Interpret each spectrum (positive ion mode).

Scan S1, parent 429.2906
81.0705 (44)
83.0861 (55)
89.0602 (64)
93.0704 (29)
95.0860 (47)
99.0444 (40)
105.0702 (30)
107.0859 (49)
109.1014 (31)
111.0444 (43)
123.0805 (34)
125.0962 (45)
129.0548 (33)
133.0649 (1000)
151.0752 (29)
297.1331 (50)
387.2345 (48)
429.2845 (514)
Low-mass fragments fit 89.0602 C4H9O2+, 83.0861 C6H11+. tR 4.6 min.

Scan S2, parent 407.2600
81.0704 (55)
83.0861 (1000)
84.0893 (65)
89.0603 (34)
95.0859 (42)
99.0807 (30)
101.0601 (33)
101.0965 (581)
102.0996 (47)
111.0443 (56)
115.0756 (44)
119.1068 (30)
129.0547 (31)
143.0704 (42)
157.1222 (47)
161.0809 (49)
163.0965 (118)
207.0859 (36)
Low-mass fragments fit 111.0443 C6H7O2+, 101.0965 C6H13O+, 83.0861 C6H11+, 81.0704 C6H9+. tR 4.6 min.

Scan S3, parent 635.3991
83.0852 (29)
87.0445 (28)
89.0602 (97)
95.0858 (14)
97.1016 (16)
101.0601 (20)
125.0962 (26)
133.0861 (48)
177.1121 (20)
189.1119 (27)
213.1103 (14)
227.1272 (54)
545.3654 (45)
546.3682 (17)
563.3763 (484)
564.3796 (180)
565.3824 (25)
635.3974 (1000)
Low-mass fragments fit 125.0962 C8H13O+, 89.0602 C4H9O2+, 87.0445 C4H7O2+, 83.0852 C6H11+. tR 4.6 min.

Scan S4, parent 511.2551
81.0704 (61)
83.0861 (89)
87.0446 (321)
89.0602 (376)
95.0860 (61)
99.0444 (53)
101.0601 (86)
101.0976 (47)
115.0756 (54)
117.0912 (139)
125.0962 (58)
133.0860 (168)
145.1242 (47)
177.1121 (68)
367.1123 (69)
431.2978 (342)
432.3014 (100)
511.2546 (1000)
Ion formula probably C27H35N4O6+. This spectrum alone may not be enough to confirm it. tR 4.6 min.
Annotated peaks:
- 511.2546 precursor
- 125.0962 C8H13O+
- 117.0912 C6H13O2+
- 115.0756 C6H11O2+
- 101.0601 C5H9O2+
- 99.0444 C5H7O2+
- 95.0860 C7H11+
- 87.0446 C4H7O2+
- 83.0861 C6H11+
- 81.0704 C6H9+

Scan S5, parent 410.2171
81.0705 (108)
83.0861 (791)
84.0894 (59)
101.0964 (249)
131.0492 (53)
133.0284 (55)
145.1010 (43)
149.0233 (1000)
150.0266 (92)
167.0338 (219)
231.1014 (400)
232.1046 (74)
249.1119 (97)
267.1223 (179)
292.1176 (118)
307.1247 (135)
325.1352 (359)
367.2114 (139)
Likely metal adduct ion. tR 4.6 min.

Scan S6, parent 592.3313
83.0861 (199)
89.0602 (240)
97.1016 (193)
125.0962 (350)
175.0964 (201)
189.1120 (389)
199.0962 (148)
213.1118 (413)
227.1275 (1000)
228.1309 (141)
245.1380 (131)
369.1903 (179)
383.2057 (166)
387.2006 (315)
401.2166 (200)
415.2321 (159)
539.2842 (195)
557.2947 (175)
Ion formula probably C28H50NO12+. tR 4.6 min.
Annotated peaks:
- 557.2947 C28H45O11+ (loss of H2O + NH3)
- 539.2842 C28H43O10+ (loss of 2 H2O + NH3)
- 415.2321 C21H35O8+
- 401.2166 C20H33O8+
- 387.2006 C19H31O8+
- 383.2057 C20H31O7+
- 369.1903 C19H29O7+
- 245.1380 C12H21O5+
- 227.1275 C12H19O4+
- 213.1118 C11H17O4+
- 199.0962 C10H15O4+
- 189.1120 C9H17O4+
- 175.0964 C8H15O4+
- 125.0962 C8H13O+
- 97.1016 C7H13+
- 89.0602 C4H9O2+
- 83.0861 C6H11+

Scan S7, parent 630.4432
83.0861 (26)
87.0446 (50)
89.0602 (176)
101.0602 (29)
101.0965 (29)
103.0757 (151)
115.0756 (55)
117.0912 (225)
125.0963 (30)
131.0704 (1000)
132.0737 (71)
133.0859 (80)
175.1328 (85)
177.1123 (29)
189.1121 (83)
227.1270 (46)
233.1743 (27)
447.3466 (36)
Likely formula C30H60O12 ([M+NH4]+, ion C30H64NO12+). This scan alone may not settle the call. tR 4.6 min.
Annotated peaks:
- 189.1121 C9H17O4+
- 175.1328 C9H19O3+
- 131.0704 C6H11O3+
- 117.0912 C6H13O2+
- 115.0756 C6H11O2+
- 103.0757 C5H11O2+
- 89.0602 C4H9O2+
- 87.0446 C4H7O2+

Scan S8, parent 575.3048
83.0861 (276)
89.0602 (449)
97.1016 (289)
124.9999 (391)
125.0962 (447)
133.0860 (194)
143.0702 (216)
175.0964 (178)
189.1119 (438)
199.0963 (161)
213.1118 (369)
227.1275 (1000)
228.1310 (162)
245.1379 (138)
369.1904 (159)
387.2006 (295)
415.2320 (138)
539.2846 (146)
Ion formula probably C28H47O12+. tR 4.6 min.
Annotated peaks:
- 539.2846 C28H43O10+ (loss of 2 H2O)
- 415.2320 C21H35O8+
- 387.2006 C19H31O8+
- 369.1904 C19H29O7+
- 245.1379 C12H21O5+
- 227.1275 C12H19O4+
- 213.1118 C11H17O4+
- 199.0963 C10H15O4+
- 189.1119 C9H17O4+
- 175.0964 C8H15O4+
- 143.0702 C7H11O3+
- 125.0962 C8H13O+
- 97.1016 C7H13+
- 89.0602 C4H9O2+
- 83.0861 C6H11+

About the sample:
Listed for the study as a whole: Homo sapiens, environmental samples
Acquired on: Orbitrap (Q-Exactive)
Preparation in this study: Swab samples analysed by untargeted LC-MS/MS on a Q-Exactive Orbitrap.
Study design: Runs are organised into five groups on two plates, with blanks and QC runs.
Sample metadata: material: swab
